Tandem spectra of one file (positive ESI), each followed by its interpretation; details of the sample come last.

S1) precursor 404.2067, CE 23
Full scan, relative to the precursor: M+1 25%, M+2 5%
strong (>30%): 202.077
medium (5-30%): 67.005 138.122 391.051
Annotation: Best ion formula, uncertain: C22H30NO6+. A better scan would help confirm this. Retention time: 20.6 min.
Annotated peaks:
  202.077 C16H10+•
  67.005 C3HNO+•

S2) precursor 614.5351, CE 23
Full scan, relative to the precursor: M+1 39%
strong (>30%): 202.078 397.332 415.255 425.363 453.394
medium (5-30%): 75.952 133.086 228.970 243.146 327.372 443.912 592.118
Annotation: Ion formula C36H72NO6+; adduct and structure open. Retention time: 20.6 min.

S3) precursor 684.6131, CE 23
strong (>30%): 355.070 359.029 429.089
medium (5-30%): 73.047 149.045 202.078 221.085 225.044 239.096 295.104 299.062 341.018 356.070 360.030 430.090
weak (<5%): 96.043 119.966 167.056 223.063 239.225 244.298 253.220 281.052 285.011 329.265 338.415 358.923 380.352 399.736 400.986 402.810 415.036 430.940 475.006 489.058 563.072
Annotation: Likely siloxane background ion. The spectrum may be mixed. Retention time: 20.6 min.

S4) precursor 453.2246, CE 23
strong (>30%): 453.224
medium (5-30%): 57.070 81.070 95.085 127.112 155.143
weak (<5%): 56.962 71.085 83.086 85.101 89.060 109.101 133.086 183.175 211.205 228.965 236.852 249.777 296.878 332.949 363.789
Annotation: Formula candidates: C20H38O9P+ 0.58; C25H34NaO6+ 0.10. The first would be C20H37O9P as [M+H]+. Under C20H38O9P+: fragments: 211.205 C14H27O+, 183.175 C12H23O+, 155.143 C10H19O+, 133.086 C6H13O3+, 127.112 C8H15O+, 109.101 C8H13+, 95.085 C7H11+, 89.060 C4H9O2+, 85.101 C6H13+, 83.086 C6H11+, 81.070 C6H9+, 71.085 C5H11+, 57.070 C4H9+. The spectrum may be mixed. Retention time: 20.6 min.

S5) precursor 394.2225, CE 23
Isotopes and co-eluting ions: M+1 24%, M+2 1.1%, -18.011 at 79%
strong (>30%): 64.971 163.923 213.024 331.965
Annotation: Best ion formula, uncertain: C21H32NO6+. A better scan would help confirm this. Retention time: 20.6 min.

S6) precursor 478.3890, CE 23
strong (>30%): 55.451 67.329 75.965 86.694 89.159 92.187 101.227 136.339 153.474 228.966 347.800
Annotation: Best ion formula, uncertain: C29H52NO4+. Some main peaks are unassigned, so the spectrum may be mixed. The spectrum may be mixed. Retention time: 20.7 min.

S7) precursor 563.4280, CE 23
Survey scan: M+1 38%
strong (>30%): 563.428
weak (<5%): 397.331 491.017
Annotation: Best ion formula, uncertain: C32H60NaO6+. Retention time: 20.7 min.
Annotated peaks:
  563.428 C32H60NaO6+ precursor
  397.331 C24H45O4+

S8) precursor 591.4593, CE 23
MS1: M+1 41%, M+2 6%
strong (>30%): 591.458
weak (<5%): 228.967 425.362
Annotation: Best ion formula, uncertain: C34H64NaO6+. Retention time: 20.7 min.

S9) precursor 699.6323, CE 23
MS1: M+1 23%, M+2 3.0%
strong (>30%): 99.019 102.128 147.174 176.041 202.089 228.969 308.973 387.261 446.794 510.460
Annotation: Ion formula C42H84NO6+; adduct and structure open. The selected precursor is its M+1 isotope peak. Retention time: 20.7 min.

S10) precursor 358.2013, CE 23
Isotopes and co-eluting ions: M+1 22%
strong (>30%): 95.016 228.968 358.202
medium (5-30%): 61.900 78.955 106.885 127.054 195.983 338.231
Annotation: Best ion formula, uncertain: C21H28NO4+. A better scan would help confirm this. Retention time: 20.7 min.

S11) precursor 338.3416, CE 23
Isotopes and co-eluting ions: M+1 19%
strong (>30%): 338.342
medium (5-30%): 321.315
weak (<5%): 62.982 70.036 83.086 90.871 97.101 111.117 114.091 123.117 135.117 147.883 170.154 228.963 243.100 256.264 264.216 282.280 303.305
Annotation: Tentatively the lipid FA 22:1 amide (C22H43NO, [M+H]+). Retention time: 20.8 min.
Annotated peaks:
  338.342 C22H44NO+ precursor
  321.315 C22H41O+ (loss of NH3)
  303.305 C22H39+ (loss of H2O + NH3)
  282.280 C18H36NO+ (loss of C4H8)
  256.264 C16H34NO+ (loss of C6H10)
  170.154 C10H20NO+
  135.117 C10H15+
  123.117 C9H15+
  114.091 C6H12NO+
  111.117 C8H15+
  97.101 C7H13+
  83.086 C6H11+

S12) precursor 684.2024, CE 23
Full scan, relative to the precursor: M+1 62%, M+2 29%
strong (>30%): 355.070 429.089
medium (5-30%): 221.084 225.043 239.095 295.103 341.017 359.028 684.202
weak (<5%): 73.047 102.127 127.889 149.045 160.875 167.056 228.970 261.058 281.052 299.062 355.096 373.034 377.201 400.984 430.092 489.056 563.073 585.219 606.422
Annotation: Likely siloxane background ion. Retention time: 20.8 min.

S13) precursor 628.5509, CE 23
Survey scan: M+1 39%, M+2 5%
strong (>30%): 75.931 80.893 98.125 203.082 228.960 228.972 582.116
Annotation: Best ion formula, uncertain: C37H74NO6+. A better scan would help confirm this. Some main peaks are unassigned, so the spectrum may be mixed. Retention time: 20.8 min.

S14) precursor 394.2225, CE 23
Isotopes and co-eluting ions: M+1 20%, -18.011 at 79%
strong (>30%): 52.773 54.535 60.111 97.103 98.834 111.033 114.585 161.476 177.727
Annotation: Best ion formula, uncertain: C21H32NO6+. A better scan would help confirm this. Retention time: 20.8 min.

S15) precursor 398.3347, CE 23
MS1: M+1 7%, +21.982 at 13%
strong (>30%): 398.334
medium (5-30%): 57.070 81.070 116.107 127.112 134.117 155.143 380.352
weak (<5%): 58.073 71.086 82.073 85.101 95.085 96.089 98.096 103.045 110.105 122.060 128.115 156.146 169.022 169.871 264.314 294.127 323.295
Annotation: Ion formula C24H45O4+; adduct and structure open. The selected precursor is its M+1 isotope peak. Retention time: 20.8 min.

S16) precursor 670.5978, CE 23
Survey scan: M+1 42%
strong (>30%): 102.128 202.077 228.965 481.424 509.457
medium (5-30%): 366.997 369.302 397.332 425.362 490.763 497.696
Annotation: Ion formula C40H80NO6+; adduct and structure open. Retention time: 20.8 min.

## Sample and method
Species: Homo sapiens
Acquired on: Thermo Orbitrap Exploris 240
Strain: HFF-hTERT fibroblasts
Time: 48 hours post infection
Material: cultured fibroblast cells
Treatment: HCMV infection (TB40/E-GFP)
Dataset: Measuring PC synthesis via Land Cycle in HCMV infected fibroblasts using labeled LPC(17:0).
